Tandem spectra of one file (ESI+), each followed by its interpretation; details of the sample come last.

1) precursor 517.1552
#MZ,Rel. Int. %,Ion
70.065,7,C4H8N+
181.085,54,C10H13O3+
182.089,4,
232.096,7,C13H14NO3+
254.042,11,
302.029,14,C15H12NO2S2+
317.052,100,C16H15NO2S2+•
318.055,13,
485.130,4,C23H25N4O4S2+
517.156,92,C24H29N4O5S2+ (precursor)
-> Likely formula C24H28N4O5S2 ([M+H]+, ion C24H29N4O5S2+). (p = 0.70). Elutes at 425 s.

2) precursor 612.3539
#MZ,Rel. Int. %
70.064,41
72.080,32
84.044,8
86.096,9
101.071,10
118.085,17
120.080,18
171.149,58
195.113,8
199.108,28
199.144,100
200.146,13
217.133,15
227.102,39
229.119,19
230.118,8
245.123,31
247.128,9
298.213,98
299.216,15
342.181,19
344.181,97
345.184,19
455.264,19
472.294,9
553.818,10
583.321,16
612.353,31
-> Fragments with one fitting formula: 171.149 C9H19N2O+, 120.080 C8H10N+, 118.085 C5H12NO2+, 101.071 C4H9N2O+, 86.096 C5H12N+, 84.044 C4H6NO+, 72.080 C4H10N+, 70.064 C4H8N+. Possible markers: 120.080 (phenylalanine immonium), 70.064 (proline immonium). No formula scored well. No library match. Elutes at 426 s.

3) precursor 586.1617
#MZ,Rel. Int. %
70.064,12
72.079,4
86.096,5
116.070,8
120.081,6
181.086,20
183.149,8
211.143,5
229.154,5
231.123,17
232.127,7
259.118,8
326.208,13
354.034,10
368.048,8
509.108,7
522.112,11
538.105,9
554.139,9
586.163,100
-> Fragments with one fitting formula: 120.081 C8H10N+, 116.070 C5H10NO2+, 86.096 C5H12N+, 70.064 C4H8N+. Possible markers: 120.081 (phenylalanine immonium), 86.096 (leucine or isoleucine immonium), 70.064 (proline immonium). No formula scored well. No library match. Elutes at 429 s.

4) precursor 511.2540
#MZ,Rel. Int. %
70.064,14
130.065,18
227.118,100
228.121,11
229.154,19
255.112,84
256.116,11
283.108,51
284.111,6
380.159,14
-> Likely formula C27H34N4O6 ([M+H]+, ion C27H35N4O6+). Elutes at 433 s.

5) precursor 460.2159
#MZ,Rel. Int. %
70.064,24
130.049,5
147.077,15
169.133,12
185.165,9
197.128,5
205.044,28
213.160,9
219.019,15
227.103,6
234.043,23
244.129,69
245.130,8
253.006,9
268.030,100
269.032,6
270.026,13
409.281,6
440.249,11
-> Fragments with one fitting formula: 169.133 C9H17N2O+, 70.064 C4H8N+. Possible markers: 70.064 (proline immonium). No formula scored well. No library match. Elutes at 433 s.

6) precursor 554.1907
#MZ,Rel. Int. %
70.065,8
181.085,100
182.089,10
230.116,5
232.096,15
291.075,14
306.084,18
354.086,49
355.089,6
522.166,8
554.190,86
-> Fragments with one fitting formula: 70.065 C4H8N+. Formula candidates: C26H33N3NaO7S+ (100% of fragment height). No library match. Elutes at 434 s.

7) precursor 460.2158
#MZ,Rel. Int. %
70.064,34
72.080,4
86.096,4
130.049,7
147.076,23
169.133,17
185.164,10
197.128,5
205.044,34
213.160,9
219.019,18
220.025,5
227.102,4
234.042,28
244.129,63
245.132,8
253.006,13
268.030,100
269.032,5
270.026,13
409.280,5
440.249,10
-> Fragments with one fitting formula: 169.133 C9H17N2O+, 147.076 C5H11N2O3+, 130.049 C5H8NO3+, 70.064 C4H8N+. Possible markers: 70.064 (proline immonium). No formula scored well. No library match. Elutes at 434 s.

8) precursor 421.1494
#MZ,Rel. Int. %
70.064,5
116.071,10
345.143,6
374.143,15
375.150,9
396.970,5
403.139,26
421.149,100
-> Mass differences fit H2O to 403.139. Fragments with one fitting formula: 116.071 C5H10NO2+. Formula candidates: C20H23F2N4O2S+ (66% of fragment height). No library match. Elutes at 436 s.

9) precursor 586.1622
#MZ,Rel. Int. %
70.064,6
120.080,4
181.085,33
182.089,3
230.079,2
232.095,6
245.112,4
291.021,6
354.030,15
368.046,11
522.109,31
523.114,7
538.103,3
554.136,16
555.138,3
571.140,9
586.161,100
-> Mass differences fit CH4O to 554.136. Fragments with one fitting formula: 120.080 C8H10N+, 70.064 C4H8N+. Possible markers: 70.064 (proline immonium). Formula candidates: C31H28N3O7S+ (90% of fragment height). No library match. Elutes at 436 s.

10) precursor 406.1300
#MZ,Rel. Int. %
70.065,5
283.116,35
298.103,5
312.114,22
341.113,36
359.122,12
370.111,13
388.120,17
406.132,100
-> Mass differences fit H2O to 388.120. Fragments with one fitting formula: 70.065 C4H8N+. No formula scored well. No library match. Elutes at 439 s.

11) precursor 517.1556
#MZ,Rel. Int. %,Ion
181.086,69,C10H13O3+
182.089,7,
232.098,12,
254.042,12,
302.029,13,C15H12NO2S2+
317.052,100,C16H15NO2S2+•
318.057,16,
319.049,4,
485.131,5,C23H25N4O4S2+
517.156,88,C24H29N4O5S2+ (precursor)
-> Likely formula C24H28N4O5S2 ([M+H]+, ion C24H29N4O5S2+). (p = 0.70). Elutes at 440 s.

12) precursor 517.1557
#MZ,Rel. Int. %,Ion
181.086,75,C10H13O3+
182.090,7,
232.097,12,
254.042,11,
302.029,13,C15H12NO2S2+
317.053,100,C16H15NO2S2+•
318.055,14,
319.050,6,C10H15N4O4S2+
485.130,5,C23H25N4O4S2+
517.157,93,C24H29N4O5S2+ (precursor)
-> Likely formula C24H28N4O5S2 ([M+H]+, ion C24H29N4O5S2+). (p = 0.70). Elutes at 441 s.

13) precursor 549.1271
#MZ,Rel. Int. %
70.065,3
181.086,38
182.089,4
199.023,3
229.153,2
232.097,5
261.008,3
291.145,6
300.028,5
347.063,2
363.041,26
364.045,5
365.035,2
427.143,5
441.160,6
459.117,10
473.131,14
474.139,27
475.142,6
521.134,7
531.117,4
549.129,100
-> Mass differences fit H2O to 531.117. Fragments with one fitting formula: 70.065 C4H8N+. No formula scored well. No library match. Elutes at 442 s.

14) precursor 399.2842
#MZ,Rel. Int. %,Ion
81.070,12,C6H9+
90.054,22,C3H8NO2+
91.054,4,C7H7+
93.070,6,C7H9+
95.085,14,C7H11+
107.085,6,C8H11+
109.100,10,C8H13+
116.070,4,C5H10NO2+
121.102,4,
147.116,5,C11H15+
264.232,15,
265.237,6,
282.242,8,C17H32NO2+
353.280,29,
354.281,8,
399.285,100,C21H39N2O5+ (precursor)
-> Likely formula C21H38N2O5 ([M+H]+, ion C21H39N2O5+). Likely class: Carboxylic acids and derivatives. (p = 0.76). Elutes at 444 s.

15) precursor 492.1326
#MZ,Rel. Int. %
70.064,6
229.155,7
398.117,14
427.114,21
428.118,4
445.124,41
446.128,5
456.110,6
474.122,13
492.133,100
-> Mass differences fit H2O to 474.122. Fragments with one fitting formula: 70.064 C4H8N+. Possible markers: 70.064 (proline immonium). No formula scored well. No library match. Elutes at 446 s.

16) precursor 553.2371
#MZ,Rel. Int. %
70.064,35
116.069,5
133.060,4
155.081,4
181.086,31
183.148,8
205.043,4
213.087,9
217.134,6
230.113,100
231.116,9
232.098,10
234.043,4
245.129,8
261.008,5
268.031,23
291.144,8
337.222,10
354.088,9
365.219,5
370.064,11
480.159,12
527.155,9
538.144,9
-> Fragments with one fitting formula: 116.069 C5H10NO2+, 70.064 C4H8N+. Possible markers: 70.064 (proline immonium). No formula scored well. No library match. Elutes at 453 s.

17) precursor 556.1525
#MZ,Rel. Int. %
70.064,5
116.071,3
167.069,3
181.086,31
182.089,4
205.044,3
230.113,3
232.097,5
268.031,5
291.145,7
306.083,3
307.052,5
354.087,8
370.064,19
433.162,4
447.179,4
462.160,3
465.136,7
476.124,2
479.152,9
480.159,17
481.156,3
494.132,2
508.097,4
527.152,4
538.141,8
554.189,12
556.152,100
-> Mass differences fit H2O to 538.141. Fragments with one fitting formula: 116.071 C5H10NO2+. No formula scored well. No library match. Elutes at 455 s.

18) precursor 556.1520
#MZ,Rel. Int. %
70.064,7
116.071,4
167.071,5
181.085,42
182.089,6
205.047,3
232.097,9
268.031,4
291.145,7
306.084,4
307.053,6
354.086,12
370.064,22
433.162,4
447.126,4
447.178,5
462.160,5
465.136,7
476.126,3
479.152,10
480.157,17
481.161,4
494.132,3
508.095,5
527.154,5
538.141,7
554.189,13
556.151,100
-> Mass differences fit H2O to 538.141. No formula scored well. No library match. Elutes at 456 s.

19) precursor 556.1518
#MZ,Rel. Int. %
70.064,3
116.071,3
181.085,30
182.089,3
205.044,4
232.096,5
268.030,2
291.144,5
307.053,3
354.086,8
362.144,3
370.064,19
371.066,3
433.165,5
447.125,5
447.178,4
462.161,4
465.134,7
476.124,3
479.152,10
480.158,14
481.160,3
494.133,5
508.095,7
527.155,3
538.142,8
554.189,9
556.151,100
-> Mass differences fit H2O to 538.142. Fragments with one fitting formula: 70.064 C4H8N+. Formula candidates: C30H26N3O6S+ (91% of fragment height). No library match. Elutes at 458 s.

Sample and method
Sample origin: Burkholderia cenocepacia
MS platform: impact II
Sample: method: positive mode, impact II; strain: J2315; medium: M9 minimal medium; extract: C18 SPE; genotype: wild type
Title: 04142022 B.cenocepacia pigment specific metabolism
